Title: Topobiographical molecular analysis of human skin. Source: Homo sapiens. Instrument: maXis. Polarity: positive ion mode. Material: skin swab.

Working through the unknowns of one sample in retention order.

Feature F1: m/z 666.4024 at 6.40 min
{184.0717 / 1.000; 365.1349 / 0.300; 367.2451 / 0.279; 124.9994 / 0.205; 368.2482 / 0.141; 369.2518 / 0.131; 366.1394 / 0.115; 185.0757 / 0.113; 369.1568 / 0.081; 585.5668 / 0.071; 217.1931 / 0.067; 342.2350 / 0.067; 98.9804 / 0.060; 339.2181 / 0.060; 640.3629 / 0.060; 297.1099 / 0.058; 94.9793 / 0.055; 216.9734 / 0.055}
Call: Likely the lipid PC 24:2;O3 (C32H60NO11P, [M+H]+). This scan alone may not settle the call.
Peak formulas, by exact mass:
369.2518 = C21H38O3P+
367.2451 = C21H35O5+
217.1931 = C16H25+
216.9734 = C3H6O9P+
184.0717 = C5H15NO4P+
124.9994 = C2H6O4P+

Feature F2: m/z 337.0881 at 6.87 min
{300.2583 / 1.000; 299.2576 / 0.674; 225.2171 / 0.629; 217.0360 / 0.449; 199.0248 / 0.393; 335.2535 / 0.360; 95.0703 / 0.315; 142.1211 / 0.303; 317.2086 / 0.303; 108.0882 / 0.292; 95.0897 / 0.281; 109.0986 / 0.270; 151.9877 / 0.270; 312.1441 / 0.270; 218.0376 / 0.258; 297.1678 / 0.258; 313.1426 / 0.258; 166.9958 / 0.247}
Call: Ion formula probably C14H18NaO8+. This spectrum alone may not be enough to confirm it.

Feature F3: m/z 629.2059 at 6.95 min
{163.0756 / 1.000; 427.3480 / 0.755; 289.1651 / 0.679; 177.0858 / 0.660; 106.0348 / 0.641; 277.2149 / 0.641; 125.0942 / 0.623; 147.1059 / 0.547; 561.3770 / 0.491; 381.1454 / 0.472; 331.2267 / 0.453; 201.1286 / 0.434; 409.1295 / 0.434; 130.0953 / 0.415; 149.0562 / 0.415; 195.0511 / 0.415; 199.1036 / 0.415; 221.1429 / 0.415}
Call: Ion formula probably C26H38NaO16+. This ion alone may not settle the call.
Peak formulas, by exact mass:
381.1454 = C17H26NaO8+
331.2267 = C21H31O3+
289.1651 = C14H25O6+
201.1286 = C14H17O+
195.0511 = C6H11O7+
177.0858 = C9H14NaO2+
163.0756 = C10H11O2+
149.0562 = C7H10NaO2+

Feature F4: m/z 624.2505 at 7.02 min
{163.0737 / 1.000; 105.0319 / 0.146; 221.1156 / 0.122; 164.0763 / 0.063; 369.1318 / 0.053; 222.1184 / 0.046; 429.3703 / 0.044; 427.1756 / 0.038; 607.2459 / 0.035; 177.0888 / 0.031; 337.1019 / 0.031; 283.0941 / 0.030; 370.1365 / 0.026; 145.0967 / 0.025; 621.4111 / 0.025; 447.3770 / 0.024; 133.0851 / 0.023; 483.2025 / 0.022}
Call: Ion formula probably C26H42NO16+. This scan alone may not settle the call.
Peak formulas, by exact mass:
221.1156 = C13H17O3+
163.0737 = C10H11O2+
105.0319 = C7H5O+

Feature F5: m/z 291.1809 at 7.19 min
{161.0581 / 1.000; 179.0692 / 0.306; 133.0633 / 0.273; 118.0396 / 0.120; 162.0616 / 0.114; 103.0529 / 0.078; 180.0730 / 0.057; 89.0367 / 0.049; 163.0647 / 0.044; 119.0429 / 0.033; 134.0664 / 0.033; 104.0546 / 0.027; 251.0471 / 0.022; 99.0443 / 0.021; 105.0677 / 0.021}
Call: Ion formula probably C15H23N4O2+.
Peak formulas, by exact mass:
161.0581 = C10H9O2+ (C5H14N4 lost)
133.0633 = C9H9O+ (C6H14N4O lost)
118.0396 = C6H4N3+ (C9H19NO2 lost)
103.0529 = C8H7+ (C7H16N4O2 lost)
89.0367 = C7H5+
Candidates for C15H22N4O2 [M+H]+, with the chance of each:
COc1ccc(C=CC(=O)NCCCCNC(=N)N)cc1 (in silico) (0.16)
not listed (0.84)

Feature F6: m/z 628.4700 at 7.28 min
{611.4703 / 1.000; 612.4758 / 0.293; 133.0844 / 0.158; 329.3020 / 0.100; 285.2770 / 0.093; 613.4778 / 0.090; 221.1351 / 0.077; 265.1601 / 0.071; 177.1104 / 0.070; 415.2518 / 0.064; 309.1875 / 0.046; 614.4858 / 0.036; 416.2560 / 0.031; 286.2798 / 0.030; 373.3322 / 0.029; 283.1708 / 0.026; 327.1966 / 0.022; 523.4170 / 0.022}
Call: Ion formula probably C34H66N3O5S+.
Peak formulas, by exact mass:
415.2518 = C22H39O5S+
329.3020 = C20H41O3+
309.1875 = C18H29O2S+
285.2770 = C18H37O2+
Candidates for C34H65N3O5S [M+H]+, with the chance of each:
Squalamine, CC(C)C(CCC(C)C1CCC2C3C(O)CC4CC(NCCCNCCCCN)CCC4(C)C3CCC12C)OS(=O)(=O)O (0.36)
not listed (0.64)

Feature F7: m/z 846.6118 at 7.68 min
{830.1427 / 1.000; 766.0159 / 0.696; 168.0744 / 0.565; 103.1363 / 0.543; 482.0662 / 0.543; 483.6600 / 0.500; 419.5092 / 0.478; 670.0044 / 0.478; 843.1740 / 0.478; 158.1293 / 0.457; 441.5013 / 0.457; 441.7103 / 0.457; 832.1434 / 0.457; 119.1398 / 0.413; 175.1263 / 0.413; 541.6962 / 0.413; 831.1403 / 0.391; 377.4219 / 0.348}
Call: Ion formula probably C46H89NO10P+. This scan alone may not settle the call. Much of the strong signal is not assigned to this ion.

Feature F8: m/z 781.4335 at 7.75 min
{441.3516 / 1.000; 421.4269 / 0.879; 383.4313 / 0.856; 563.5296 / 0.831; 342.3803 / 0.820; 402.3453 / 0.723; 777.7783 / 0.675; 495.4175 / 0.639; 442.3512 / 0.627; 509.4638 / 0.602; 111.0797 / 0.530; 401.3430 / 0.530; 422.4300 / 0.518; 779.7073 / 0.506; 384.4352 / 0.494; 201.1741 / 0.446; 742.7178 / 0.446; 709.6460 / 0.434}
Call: Ion formula probably C39H66NaO14+. This ion alone may not settle the call.

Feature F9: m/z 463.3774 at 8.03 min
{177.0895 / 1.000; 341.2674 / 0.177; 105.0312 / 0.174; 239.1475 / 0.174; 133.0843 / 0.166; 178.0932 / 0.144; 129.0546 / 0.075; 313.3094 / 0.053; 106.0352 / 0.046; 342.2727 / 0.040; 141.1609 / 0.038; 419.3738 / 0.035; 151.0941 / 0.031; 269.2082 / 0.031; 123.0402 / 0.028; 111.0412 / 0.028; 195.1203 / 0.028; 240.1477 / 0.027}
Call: Ion formula probably C29H51O4+.
Peak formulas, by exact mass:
341.2674 = C20H37O4+ (C9H14 lost)
313.3094 = C20H41O2+ (C9H10O2 lost)
177.0895 = C11H13O2+
129.0546 = C6H9O3+
105.0312 = C7H5O+
Candidates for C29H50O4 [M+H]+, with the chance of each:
Alpha-Tocospiro A, CC(=O)C1(O)C(C)=C(C)C(=O)C12CCC(C)(CCCC(C)CCCC(C)CCCC(C)C)O2 (0.20)
CC(=O)C12OC(C)(CCCC(C)CCCC(C)CCCC(C)C)CCC1(O)C(=O)C(C)=C2C (0.16)
CC1=C(C)C(=O)C2(CCC(C)(CCCC(C)CCCC(C)CCCC(C)C)O2)C(C)(O)C1=O (0.05)
not listed (0.59)

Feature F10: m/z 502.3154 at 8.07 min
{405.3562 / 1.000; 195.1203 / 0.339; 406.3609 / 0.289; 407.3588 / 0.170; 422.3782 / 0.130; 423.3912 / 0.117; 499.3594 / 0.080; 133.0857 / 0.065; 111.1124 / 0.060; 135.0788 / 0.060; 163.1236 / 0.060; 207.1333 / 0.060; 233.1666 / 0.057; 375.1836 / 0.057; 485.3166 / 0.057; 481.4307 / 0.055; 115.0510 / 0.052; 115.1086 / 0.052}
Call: Ion formula probably C27H45NNaO6+. This ion alone may not settle the call. Much of the strong signal is not assigned to this ion.

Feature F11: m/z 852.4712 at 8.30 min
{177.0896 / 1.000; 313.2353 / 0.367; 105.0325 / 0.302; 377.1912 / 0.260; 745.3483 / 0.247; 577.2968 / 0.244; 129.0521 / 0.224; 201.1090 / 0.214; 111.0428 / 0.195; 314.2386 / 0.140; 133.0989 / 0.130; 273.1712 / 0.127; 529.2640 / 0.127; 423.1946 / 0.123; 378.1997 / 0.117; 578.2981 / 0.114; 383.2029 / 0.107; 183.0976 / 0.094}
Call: Ion formula probably C44H70NO15+.
Peak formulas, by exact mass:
529.2640 = C26H41O11+
313.2353 = C18H33O4+
201.1090 = C10H17O4+
177.0896 = C11H13O2+
133.0989 = C10H13+
129.0521 = C6H9O3+
111.0428 = C6H7O2+
105.0325 = C7H5O+

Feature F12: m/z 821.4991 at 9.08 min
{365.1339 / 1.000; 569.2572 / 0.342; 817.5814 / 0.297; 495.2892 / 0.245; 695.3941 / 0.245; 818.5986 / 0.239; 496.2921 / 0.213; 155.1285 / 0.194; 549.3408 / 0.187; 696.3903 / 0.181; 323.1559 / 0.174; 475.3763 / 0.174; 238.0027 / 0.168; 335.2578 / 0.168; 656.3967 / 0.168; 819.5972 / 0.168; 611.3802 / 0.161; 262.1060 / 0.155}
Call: Ion C43H74NaO13+, likely [M+Na]+ of C43H74O13; structure open. This ion alone may not settle the call.
Peak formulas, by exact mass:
335.2578 = C21H35O3+

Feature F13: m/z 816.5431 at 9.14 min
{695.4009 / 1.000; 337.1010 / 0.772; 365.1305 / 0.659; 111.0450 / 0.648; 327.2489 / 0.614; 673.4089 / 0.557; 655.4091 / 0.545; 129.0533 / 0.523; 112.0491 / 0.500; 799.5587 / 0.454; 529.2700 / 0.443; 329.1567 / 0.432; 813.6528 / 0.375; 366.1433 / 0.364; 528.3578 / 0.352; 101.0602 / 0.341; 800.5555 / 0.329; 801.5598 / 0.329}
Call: Ion formula probably C43H78NO13+. This scan alone may not settle the call.
Peak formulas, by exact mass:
673.4089 = C35H61O12+ (C8H17NO lost)
329.1567 = C16H25O7+
327.2489 = C19H35O4+
129.0533 = C6H9O3+
111.0450 = C6H7O2+
101.0602 = C5H9O2+

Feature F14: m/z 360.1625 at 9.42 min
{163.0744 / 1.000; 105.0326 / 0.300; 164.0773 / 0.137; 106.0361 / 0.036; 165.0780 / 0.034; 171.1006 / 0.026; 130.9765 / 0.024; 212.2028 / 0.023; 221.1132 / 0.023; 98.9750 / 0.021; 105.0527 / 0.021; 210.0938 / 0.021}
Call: Ion C16H26NO8+, likely [M+NH4]+ of C16H22O8; structure open. This scan alone may not settle the call.
Peak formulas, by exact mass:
163.0744 = C10H11O2+ (C6H15NO6 lost)
105.0326 = C7H5O+
